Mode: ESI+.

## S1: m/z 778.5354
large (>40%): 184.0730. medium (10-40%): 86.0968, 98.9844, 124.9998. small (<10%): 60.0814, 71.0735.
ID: Tentative composition C42H78NNaO8P+. This ion alone may not settle the call. Elutes at 12.9 min.
Peak assignments: 60.0814 C3H10N+ | 86.0968 C5H12N+

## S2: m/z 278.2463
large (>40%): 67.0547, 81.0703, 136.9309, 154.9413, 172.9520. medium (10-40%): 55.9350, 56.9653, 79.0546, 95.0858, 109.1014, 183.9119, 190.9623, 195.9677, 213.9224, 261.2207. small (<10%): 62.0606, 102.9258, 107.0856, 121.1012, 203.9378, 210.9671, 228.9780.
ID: The ion is C18H32NO+. This scan alone may not settle the call. Much of the strong signal is not assigned to this ion. Elutes at 12.9 min.

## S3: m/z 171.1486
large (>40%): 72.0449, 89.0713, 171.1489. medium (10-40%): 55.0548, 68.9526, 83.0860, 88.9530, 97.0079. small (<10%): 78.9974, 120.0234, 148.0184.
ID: Tentatively 3-Cyclohexyl-1,1-dimethylurea, CN(C)C(=O)NC1CCCCC1 (C9H18N2O, [M+H]+). Elutes at 12.9 min.
Peak assignments: 55.0548 C4H7+ | 72.0449 C3H6NO+ (C6H13N lost) | 83.0860 C6H11+ (C3H8N2O lost) | 89.0713 C3H9N2O+ (C6H10 lost) | 171.1489 C9H19N2O+ precursor
Possible structures for C9H18N2O [M+H]+ (probability): 3-Cyclohexyl-1,1-dimethylurea, CN(C)C(=O)NC1CCCCC1: 0.51 | other: 0.49

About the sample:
Species: Arabidopsis thaliana
Mass spectrometer: Q Exactive
Study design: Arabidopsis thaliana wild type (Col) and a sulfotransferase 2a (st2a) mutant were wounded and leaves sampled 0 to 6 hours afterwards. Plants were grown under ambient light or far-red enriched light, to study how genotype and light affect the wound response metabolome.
Run details: setting: far-red enriched light; extract: methanol-water (1:1); genotype: wild type (Col); method: C18 reverse phase, positive ESI, Q Exactive; time: 1 h after wounding; material: leaves; treatment: wounding
Study: Athaliana WT mutant 0-6h positive mode
